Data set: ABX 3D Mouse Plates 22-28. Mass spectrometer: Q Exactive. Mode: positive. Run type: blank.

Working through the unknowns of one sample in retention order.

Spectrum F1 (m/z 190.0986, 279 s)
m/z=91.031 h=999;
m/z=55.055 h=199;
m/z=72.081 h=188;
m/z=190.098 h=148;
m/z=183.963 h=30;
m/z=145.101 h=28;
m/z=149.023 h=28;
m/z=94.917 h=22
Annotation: No confident match or formula.

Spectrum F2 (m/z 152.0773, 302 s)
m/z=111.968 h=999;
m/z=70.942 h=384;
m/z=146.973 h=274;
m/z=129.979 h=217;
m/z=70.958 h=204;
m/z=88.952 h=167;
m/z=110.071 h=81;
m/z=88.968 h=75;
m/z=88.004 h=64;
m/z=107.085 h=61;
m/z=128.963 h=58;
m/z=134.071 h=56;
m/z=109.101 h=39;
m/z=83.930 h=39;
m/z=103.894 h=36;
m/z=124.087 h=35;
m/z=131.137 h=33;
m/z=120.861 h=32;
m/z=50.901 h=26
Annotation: Not annotated.

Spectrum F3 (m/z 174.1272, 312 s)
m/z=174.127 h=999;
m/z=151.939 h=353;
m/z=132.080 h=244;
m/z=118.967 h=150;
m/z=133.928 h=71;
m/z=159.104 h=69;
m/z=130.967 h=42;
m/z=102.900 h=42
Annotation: Likely formula C12H15N ([M+H]+, ion C12H16N+).
